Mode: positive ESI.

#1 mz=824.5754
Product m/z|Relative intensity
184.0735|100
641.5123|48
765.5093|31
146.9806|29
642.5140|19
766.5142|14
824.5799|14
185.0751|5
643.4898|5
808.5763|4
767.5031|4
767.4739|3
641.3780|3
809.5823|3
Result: Probably PC 38:5;O, C46H82NO9P, as [M+H]+. Retention 8.9 min.

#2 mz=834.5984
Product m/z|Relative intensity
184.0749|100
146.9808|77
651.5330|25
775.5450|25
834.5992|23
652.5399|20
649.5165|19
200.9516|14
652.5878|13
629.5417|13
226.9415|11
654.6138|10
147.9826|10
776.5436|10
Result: Likely formula C48H84NO8P ([M+H]+, ion C48H85NO8P+). Likely class: Glycerophospholipids. Retention 8.9 min.

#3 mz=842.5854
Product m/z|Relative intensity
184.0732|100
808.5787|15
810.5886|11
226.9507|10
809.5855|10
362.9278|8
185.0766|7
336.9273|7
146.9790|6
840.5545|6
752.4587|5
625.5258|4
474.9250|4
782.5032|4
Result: A weak lead: PC 38:4;O2, C46H84NO10P, [M+H]+. Retention 9.0 min.

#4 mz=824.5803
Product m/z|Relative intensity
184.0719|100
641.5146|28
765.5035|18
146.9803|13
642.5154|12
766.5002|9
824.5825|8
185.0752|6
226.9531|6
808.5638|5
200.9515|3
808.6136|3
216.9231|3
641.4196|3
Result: Assigned ions: 766.5002 C42H73NO9P+, 765.5035 C43H74O9P+. Probably PC 38:5;O, C46H82NO9P, as [M+H]+. Retention 9.1 min.

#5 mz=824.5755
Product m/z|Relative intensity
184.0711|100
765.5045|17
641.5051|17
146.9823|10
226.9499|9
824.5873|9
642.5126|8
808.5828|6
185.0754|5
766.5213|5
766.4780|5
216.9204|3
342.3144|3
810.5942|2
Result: Fragments: 765.5045 C43H74O9P+, 146.9823 C4H4O4P+. Probably PC 38:5;O, C46H82NO9P, as [M+H]+. Retention 9.1 min.

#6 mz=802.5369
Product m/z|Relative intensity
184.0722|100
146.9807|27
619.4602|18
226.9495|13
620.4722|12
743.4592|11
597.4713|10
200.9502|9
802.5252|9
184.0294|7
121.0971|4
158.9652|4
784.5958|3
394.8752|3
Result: Ion formula probably C46H77NO8P+. Likely class: Glycerophospholipids. Retention 9.3 min.

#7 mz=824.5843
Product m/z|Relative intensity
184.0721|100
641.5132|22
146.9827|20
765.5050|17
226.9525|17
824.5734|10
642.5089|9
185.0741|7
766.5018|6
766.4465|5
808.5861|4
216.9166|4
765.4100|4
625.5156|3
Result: Assigned ions: 766.5018 C42H73NO9P+, 765.5050 C43H74O9P+, 146.9827 C4H4O4P+. Probably PC 38:5;O, C46H82NO9P, as [M+H]+. Retention 9.3 min.

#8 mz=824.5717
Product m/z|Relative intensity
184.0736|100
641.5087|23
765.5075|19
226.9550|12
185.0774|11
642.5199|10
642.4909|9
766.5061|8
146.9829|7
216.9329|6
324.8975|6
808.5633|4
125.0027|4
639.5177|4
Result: Ion formula probably C46H83NO9P+. A better scan would help confirm this. Retention 9.3 min.

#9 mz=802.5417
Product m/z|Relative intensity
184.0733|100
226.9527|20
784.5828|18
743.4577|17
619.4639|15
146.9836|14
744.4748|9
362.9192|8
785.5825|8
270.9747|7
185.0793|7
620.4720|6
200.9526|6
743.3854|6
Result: Ion formula probably C46H77NO8P+. A better scan would help confirm this. Retention 9.3 min.

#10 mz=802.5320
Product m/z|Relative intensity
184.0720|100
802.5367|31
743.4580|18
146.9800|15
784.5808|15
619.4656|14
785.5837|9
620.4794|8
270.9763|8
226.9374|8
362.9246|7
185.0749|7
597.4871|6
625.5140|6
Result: Ion formula probably C46H77NO8P+. Retention 9.4 min.

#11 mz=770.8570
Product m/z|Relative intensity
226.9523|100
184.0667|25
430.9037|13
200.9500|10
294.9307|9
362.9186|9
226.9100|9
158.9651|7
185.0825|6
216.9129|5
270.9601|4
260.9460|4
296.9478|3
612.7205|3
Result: Likely salt cluster ion: C11H7O18F6Na10+. A better scan would help confirm this. Retention 9.6 min.

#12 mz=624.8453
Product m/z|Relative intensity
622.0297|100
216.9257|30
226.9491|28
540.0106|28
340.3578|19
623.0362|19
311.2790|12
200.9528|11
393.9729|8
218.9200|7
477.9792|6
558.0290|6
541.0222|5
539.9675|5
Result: Reads as inorganic or metal-containing ion. A better scan would help confirm this. Retention 9.6 min.

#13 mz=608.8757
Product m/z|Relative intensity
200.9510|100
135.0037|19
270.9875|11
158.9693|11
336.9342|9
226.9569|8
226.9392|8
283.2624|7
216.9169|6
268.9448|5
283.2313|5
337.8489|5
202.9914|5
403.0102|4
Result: Reads as inorganic or metal-containing ion. Retention 9.6 min.

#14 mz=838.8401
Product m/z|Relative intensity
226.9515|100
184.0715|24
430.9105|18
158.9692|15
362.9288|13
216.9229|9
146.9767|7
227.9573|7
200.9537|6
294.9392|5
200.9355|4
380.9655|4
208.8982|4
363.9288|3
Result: Likely salt cluster ion: C12H12O24Na13+. A better scan would help confirm this. Retention 9.6 min.

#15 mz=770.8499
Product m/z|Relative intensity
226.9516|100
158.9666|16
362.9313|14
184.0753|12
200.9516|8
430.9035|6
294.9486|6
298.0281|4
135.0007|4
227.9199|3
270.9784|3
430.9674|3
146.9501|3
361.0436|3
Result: Likely salt cluster ion: C11H7O18F6Na10+. Retention 9.7 min.

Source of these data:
Source given for the study: animalia
Mass spectrometer: maXis
Preparation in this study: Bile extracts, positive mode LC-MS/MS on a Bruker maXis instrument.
Material: bile
Method: positive mode LC-MS/MS, maXis
Title: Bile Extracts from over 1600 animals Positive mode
Tags: Bile Acids, Animals, Bile Salts
Accession: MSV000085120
